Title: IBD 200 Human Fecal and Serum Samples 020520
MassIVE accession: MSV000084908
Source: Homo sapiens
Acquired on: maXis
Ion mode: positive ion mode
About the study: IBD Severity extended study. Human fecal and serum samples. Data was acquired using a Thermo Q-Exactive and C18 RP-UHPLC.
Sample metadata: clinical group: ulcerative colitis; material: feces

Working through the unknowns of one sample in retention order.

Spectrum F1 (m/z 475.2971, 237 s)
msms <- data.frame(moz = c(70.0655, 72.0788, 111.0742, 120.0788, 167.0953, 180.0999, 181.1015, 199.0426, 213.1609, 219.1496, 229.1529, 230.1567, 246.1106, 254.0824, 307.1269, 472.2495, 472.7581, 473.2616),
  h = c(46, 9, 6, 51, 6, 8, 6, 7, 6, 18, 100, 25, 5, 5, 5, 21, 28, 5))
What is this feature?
C25H39N4O5+; most likely C25H38N4O5 as [M+H]+. No structure assigned. This scan alone may not settle the call. Confidence 0.71.
Assigned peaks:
- 70.0655 C4H8N+
- 72.0788 C4H10N+
- 181.1015 C14H13+
- 213.1609 C11H21N2O2+
- 219.1496 C13H19N2O+
- 229.1529 C11H21N2O3+
- 254.0824 C15H12NO3+
- 307.1269 C15H19N2O5+
Ranked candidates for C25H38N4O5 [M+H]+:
- CCC(C)C(NC(=O)C1CCCN1C(=O)C(Cc1ccccc1)NC(=O)C(N)C(C)C)C(=O)O (in silico), p=0.08
- CC(C)CC(NC(=O)C1CCCN1C(=O)C(Cc1ccccc1)NC(=O)C(N)C(C)C)C(=O)O (in silico), p=0.03
- something else, p=0.89

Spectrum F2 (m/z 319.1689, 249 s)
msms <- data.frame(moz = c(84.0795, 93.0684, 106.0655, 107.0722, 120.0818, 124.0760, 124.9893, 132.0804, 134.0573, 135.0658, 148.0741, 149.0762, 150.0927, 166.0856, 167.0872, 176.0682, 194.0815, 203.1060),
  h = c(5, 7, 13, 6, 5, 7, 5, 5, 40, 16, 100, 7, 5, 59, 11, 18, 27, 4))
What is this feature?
C17H23N2O4+; most likely C17H22N2O4 as [M+H]+. No structure assigned. Confidence 0.86.
Assigned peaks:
- 84.0795 C5H10N+
- 93.0684 C7H9+
- 106.0655 C7H8N+
- 120.0818 C8H10N+
- 124.0760 C7H10NO+
- 132.0804 C9H10N+
- 135.0658 C5H11O4+
- 148.0741 C9H10NO+
- 150.0927 C9H12NO+
- 166.0856 C9H12NO2+
- 194.0815 C10H12NO3+
- 203.1060 C13H15O2+

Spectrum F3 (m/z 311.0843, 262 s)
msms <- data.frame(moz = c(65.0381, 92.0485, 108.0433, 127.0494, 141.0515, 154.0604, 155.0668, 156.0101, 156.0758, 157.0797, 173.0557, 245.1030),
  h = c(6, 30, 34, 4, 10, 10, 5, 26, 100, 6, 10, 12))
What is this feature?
[M+H]+ of C12H14N4O4S; best candidate, uncertain: Sulfadimethoxine, COc1cc(NS(=O)(=O)c2ccc(N)cc2)nc(OC)n1. This scan alone may not settle the call. Confidence 0.56.
Assigned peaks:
- 65.0381 C5H5+
- 92.0485 C6H6N+
- 108.0433 C6H6NO+
- 127.0494 C5H7N2O2+
- 154.0604 C6H8N3O2+
- 156.0101 C6H6NO2S+
- 156.0758 C6H10N3O2+
- 173.0557 C6H9N2O4+
- 245.1030 C12H13N4O2+ (loss of H2O2S)
Ranked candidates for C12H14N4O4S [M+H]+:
- Sulfadimethoxine, COc1cc(NS(=O)(=O)c2ccc(N)cc2)nc(OC)n1, p=0.56
- Sulfadoxine, COc1ncnc(NS(=O)(=O)c2ccc(N)cc2)c1OC, p=0.05
- sulphamoprine, COc1cc(OC)nc(NS(=O)(=O)c2ccc(N)cc2)n1, p=0.04
- something else, p=0.35

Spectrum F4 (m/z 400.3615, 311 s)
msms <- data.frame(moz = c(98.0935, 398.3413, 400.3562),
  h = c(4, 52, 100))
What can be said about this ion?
Best ion formula, uncertain: C27H46NO+. This scan alone may not settle the call.

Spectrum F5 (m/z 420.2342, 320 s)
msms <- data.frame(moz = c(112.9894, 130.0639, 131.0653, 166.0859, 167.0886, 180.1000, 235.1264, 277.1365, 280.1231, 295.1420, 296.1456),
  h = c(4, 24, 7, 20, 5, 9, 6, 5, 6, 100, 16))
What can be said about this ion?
Best ion formula, uncertain: C25H30N3O3+. Confidence 0.61.
Assigned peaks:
- 130.0639 C9H8N+
- 166.0859 C9H12NO2+
- 180.1000 C10H14NO2+
- 277.1365 C18H17N2O+
- 295.1420 C18H19N2O2+

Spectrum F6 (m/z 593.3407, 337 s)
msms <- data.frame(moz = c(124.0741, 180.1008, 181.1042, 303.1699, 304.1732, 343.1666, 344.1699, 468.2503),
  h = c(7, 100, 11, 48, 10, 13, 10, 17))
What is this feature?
Best ion formula, uncertain: C33H45N4O6+. This scan alone may not settle the call. Confidence 0.57.
Assigned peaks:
- 180.1008 C10H14NO2+
- 303.1699 C17H23N2O3+
Ranked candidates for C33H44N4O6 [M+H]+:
- Urobilinogen, CCC1=C(C)C(Cc2[nH]c(Cc3[nH]c(CC4NC(=O)C(C)=C4CC)c(C)c3CCC(=O)O)c(CCC(=O)O)c2C)NC1=O, p=0.34
- CCC1=C(C)C(Cc2[nH]c(Cc3[nH]c(CC4NC(=O)C(CC)=C4C)c(C)c3CCC(=O)O)c(CCC(=O)O)c2C)NC1=O, p=0.03
- something else, p=0.63

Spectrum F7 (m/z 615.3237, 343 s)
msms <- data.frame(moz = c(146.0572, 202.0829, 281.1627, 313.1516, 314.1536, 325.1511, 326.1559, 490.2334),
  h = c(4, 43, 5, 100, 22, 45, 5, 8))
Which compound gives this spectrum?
Likely Urobilinogen, CCC1=C(C)C(Cc2[nH]c(Cc3[nH]c(CC4NC(=O)C(C)=C4CC)c(C)c3CCC(=O)O)c(CCC(=O)O)c2C)NC1=O (C33H44N4O6, [M+Na]+). Likely class: Tetrapyrroles and derivatives. Confidence 0.72.
Ranked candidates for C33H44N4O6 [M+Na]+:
- Urobilinogen, CCC1=C(C)C(Cc2[nH]c(Cc3[nH]c(CC4NC(=O)C(C)=C4CC)c(C)c3CCC(=O)O)c(CCC(=O)O)c2C)NC1=O, p=0.72
- CCC1=C(C)C(Cc2[nH]c(Cc3[nH]c(CC4NC(=O)C(CC)=C4C)c(C)c3CCC(=O)O)c(CCC(=O)O)c2C)NC1=O, p=0.08
- something else, p=0.20

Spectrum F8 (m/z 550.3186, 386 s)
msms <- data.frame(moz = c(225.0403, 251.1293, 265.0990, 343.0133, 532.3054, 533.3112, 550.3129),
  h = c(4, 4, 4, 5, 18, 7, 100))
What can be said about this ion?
C31H45NNaO6+; most likely C31H45NO6 as [M+Na]+. No structure assigned. This scan alone may not settle the call. Confidence 0.78.
Assigned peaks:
- 225.0403 C10H9O6+
- 251.1293 C14H19O4+
- 532.3054 C31H43NNaO5+ (loss of H2O)
- 550.3129 C31H45NNaO6+ precursor
Ranked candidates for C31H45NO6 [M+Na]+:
- CC(CCC(=O)Nc1ccc(O)c(C(=O)O)c1)C1CCC2C3CCC4CC(O)CCC4(C)C3CC(O)C12C (in silico), p=0.10
- CC(CCC(=O)Nc1ccc(O)c(C(=O)O)c1)C1CCC2C3C(O)CC4CC(O)CCC4(C)C3CCC12C, p=0.03
- something else, p=0.87
